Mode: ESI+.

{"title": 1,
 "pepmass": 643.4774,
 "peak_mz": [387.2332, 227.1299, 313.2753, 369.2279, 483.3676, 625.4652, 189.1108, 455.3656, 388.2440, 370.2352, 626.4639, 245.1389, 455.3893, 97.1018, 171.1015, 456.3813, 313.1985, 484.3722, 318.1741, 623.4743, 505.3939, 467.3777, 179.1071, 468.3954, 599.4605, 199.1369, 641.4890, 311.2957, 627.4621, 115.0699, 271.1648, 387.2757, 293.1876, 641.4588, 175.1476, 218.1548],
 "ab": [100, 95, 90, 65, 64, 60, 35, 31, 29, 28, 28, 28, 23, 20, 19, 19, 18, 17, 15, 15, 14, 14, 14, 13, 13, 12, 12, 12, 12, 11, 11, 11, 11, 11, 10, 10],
 "ann": ["", "", "C19H37O3+", "C20H33O6+", "C28H51O6+", "C36H65O8+", "C9H17O4+", "", "", "C20H34O6+•", "", "C12H21O5+", "", "C7H13+", "C9H15O3+", "", "C17H29O5+", "", "", "", "", "", "C11H15O2+", "", "", "", "", "C20H39O2+", "", "", "", "C21H39O6+", "C21H25O+", "", "C13H19+", ""]}
Assignment: Ion formula C36H67O9+; adduct and structure open. (p = 0.98). RT = 8.2 min

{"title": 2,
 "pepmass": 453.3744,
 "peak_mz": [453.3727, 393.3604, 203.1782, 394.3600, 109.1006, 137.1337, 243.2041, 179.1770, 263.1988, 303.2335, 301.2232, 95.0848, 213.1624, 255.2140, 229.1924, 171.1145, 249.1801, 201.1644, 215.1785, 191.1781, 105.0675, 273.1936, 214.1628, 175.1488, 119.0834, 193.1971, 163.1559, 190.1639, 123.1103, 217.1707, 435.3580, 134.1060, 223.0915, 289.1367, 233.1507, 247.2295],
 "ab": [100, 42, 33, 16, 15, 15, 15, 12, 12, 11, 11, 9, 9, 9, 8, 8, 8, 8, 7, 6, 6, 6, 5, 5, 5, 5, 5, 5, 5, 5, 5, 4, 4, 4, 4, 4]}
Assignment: Tentative composition C31H49O2+. RT = 8.8 min

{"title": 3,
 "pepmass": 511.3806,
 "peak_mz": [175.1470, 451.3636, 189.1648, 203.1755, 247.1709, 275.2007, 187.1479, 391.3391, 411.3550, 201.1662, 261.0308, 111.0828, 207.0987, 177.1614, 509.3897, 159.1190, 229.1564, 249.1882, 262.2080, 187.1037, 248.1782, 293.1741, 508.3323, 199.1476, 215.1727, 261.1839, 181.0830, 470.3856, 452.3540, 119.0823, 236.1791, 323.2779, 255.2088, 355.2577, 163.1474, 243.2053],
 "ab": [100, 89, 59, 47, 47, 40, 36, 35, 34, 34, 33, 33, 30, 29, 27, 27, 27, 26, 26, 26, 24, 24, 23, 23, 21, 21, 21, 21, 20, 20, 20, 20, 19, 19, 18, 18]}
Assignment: Ion formula C33H51O4+; adduct and structure open. This scan alone may not settle the call. Much of the strong signal is not assigned to this ion. RT = 7.9 min

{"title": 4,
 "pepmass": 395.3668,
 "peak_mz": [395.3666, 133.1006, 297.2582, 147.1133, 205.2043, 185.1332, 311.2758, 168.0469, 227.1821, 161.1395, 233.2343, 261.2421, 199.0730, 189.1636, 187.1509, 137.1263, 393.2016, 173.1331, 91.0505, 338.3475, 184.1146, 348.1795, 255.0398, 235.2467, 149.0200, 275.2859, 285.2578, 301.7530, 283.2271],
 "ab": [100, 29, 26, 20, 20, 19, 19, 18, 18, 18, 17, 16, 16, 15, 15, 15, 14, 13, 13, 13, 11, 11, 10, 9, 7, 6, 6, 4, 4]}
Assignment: Tentative composition C29H47+. Much of the strong signal is not assigned to this ion. RT = 8.3 min

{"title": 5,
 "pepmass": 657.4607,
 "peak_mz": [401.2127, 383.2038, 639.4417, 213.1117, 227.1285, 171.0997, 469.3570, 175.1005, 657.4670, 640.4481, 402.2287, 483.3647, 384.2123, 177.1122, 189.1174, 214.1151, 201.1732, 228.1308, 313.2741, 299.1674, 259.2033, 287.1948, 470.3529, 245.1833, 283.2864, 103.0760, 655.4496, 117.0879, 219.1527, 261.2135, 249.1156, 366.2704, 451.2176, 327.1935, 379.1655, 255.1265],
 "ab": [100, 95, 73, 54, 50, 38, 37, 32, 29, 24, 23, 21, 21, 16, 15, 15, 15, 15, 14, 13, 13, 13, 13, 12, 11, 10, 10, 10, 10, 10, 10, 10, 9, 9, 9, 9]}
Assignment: Ion formula C36H65O10+; adduct and structure open. This scan alone may not settle the call. RT = 8.0 min

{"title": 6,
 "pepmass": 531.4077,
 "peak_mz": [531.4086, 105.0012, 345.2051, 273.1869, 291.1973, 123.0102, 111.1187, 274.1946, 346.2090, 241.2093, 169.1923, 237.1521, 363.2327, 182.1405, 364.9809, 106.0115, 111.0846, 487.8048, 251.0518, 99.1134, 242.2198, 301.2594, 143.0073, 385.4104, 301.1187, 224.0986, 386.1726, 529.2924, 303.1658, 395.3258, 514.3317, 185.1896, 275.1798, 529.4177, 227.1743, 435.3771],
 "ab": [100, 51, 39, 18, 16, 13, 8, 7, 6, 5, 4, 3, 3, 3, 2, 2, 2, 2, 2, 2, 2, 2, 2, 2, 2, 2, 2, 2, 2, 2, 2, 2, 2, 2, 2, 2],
 "ann": ["C30H59O5S+ (precursor)", "C3H5O2S+", "", "C15H29O2S+", "", "C3H7O3S+", "", "", "", "", "", "C11H25O3S+", "", "", "", "", "", "", "", "", "", "", "", "", "", "", "", "", "", "", "", "", "", "", "", ""]}
Assignment: Tentatively CCCCCCCCCCCCOC(=O)CCSCCC(=O)OCCCCCCC(O)CCCCC or a related isomer (C30H58O5S, [M+H]+). This scan alone may not settle the call. (p = 0.69). RT = 8.9 min.
Candidates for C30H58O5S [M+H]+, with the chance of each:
CCCCCCCCCCCCOC(=O)CCSCCC(=O)OCCCCCCC(O)CCCCC, p=0.39
Didodecyl 3,3'-sulphinylbispropionate, CCCCCCCCCCCCOC(=O)CC[S+]([O-])CCC(=O)OCCCCCCCCCCCC, p=0.14
something else, p=0.47

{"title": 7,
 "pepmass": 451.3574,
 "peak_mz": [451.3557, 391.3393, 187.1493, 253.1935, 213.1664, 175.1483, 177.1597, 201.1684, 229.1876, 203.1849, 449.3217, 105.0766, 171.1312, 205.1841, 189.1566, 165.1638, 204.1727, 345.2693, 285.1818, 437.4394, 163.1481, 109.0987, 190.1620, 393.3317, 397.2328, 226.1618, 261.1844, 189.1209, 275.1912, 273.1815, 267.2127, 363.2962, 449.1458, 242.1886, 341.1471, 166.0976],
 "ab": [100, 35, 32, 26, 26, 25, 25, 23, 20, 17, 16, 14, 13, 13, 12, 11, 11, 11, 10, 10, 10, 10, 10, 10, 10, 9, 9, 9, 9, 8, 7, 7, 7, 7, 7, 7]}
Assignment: Tentative composition C31H47O2+. RT = 7.9 min

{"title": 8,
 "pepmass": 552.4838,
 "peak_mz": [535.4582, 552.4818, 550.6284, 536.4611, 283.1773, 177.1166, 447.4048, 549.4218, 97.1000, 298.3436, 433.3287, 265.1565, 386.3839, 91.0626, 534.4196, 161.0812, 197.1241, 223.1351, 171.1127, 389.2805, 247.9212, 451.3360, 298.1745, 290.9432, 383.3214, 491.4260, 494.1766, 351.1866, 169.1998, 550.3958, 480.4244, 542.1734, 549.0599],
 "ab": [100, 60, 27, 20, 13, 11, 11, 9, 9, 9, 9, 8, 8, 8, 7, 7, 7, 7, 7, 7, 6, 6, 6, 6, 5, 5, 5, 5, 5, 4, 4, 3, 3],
 "ann": ["C30H63O7+", "C30H66NO7+ (precursor)", "", "", "", "", "C26H55O5+", "", "C7H13+", "", "", "", "", "", "", "C7H13O4+", "", "", "", "", "", "", "", "", "", "", "", "", "", "", "", "", ""]}
Assignment: Tentative composition C30H66NO7+. This scan alone may not settle the call. (p = 0.73). RT = 8.3 min.
Candidates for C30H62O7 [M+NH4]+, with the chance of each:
CCCCCCCCCCCCCCCCCCOCCOCCOCCOCCOCCOCCO, p=0.27
something else, p=0.73

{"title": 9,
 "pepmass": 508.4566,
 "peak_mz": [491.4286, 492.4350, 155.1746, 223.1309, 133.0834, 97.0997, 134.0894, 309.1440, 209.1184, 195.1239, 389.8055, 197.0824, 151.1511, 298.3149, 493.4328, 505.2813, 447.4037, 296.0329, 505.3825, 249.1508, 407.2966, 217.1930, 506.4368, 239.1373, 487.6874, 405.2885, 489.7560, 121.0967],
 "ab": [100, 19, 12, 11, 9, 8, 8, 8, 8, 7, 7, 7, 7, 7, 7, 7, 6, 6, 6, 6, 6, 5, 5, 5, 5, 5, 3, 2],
 "ann": ["C28H59O6+", "", "", "", "", "", "", "", "", "C8H19O5+", "", "", "", "", "", "", "C26H55O5+", "", "", "", "", "", "", "", "", "", "", ""]}
Assignment: Tentatively 2-[2-[2-[2-(2-octadecoxyethoxy)ethoxy]ethoxy]ethoxy]ethanol, CCCCCCCCCCCCCCCCCCOCCOCCOCCOCCOCCO or a related isomer (C28H58O6, [M+NH4]+). Likely class: Organooxygen compounds. This scan alone may not settle the call. (p = 0.51). RT = 8.4 min.
Candidates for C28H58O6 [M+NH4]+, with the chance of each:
2-[2-[2-[2-(2-octadecoxyethoxy)ethoxy]ethoxy]ethoxy]ethanol, CCCCCCCCCCCCCCCCCCOCCOCCOCCOCCOCCO, p=0.40
something else, p=0.60

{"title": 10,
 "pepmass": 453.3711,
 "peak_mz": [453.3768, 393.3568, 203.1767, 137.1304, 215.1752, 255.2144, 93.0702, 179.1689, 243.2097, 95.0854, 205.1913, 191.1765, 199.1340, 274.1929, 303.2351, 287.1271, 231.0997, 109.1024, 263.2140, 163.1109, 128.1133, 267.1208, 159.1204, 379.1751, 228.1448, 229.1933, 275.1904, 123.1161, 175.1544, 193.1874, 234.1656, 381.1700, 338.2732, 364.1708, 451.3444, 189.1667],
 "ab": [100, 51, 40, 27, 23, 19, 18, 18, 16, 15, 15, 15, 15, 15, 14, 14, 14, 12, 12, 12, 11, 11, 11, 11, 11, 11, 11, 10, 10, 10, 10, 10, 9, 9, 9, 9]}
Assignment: By mass alone: 95.0854 C7H11+, 93.0702 C7H9+. No confident formula. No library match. RT = 8.7 min

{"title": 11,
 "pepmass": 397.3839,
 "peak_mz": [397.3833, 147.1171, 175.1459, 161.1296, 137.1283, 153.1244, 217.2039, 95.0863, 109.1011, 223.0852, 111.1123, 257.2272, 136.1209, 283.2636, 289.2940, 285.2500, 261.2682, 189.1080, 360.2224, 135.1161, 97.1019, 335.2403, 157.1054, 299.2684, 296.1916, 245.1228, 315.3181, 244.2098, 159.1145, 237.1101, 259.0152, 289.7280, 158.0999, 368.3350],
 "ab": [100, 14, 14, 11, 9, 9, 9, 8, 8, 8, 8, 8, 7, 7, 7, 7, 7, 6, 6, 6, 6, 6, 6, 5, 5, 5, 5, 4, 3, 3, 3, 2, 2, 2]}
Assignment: Tentative composition C29H49+. This scan alone may not settle the call. RT = 8.2 min

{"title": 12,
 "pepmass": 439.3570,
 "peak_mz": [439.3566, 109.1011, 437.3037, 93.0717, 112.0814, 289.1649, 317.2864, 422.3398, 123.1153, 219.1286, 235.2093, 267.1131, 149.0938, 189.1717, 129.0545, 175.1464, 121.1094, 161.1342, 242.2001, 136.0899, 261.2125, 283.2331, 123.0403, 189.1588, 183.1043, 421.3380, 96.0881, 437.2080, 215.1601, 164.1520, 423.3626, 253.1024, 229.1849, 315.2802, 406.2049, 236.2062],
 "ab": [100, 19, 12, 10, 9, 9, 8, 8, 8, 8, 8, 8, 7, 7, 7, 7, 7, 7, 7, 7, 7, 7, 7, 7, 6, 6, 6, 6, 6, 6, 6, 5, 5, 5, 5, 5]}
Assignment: Tentative composition C30H47O2+. RT = 8.1 min

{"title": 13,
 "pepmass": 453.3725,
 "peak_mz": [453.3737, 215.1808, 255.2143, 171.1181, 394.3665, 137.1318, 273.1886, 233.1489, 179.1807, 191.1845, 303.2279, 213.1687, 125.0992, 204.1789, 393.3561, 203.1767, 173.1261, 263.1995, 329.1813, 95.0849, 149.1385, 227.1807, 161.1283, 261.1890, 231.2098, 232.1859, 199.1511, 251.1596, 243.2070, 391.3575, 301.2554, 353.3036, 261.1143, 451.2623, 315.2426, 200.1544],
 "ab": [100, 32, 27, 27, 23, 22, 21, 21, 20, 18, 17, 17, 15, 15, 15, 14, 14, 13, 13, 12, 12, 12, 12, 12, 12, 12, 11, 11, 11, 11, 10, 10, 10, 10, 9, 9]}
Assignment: Tentative composition C31H49O2+. Much of the strong signal is not assigned to this ion. RT = 8.8 min

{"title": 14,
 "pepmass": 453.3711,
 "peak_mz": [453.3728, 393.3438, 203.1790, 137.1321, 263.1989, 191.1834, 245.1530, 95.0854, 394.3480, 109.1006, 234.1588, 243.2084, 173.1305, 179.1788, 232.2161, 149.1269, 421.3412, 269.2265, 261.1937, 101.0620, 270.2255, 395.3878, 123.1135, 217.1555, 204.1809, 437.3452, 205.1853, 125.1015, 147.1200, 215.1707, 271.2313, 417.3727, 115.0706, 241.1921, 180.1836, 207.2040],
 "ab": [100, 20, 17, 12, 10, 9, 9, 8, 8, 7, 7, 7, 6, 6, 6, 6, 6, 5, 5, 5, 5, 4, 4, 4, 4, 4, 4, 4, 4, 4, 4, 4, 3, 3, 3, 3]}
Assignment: Tentative composition C31H49O2+. RT = 8.8 min

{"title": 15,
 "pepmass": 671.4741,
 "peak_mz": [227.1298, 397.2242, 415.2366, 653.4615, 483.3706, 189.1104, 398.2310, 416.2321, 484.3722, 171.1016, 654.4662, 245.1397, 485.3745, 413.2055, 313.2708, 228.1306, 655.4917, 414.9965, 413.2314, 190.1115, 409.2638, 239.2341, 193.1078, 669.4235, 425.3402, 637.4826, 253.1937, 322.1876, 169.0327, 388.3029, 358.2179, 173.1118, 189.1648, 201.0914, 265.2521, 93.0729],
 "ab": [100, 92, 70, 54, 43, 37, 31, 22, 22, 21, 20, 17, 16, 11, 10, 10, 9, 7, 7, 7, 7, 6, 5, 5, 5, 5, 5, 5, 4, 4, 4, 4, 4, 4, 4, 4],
 "ann": ["", "C21H33O7+", "", "C37H65O9+", "C28H51O6+", "", "C21H34O7+•", "", "", "C9H15O3+", "", "C12H21O5+", "", "", "", "", "", "", "", "", "", "", "C8H17O5+", "", "", "", "C19H25+", "", "", "", "", "", "C14H21+", "C13H13O2+", "C18H33O+", ""]}
Assignment: Ion formula C37H67O10+; adduct and structure open. Likely class: Glycerolipids. This scan alone may not settle the call. (p = 0.93). RT = 8.1 min

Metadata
Sample origin: Homo sapiens
Mass spectrometer: maXis
Preparation in this study: Skin swabs extracted and analysed by untargeted LC-MS/MS on a maXis QTOF instrument.
Sample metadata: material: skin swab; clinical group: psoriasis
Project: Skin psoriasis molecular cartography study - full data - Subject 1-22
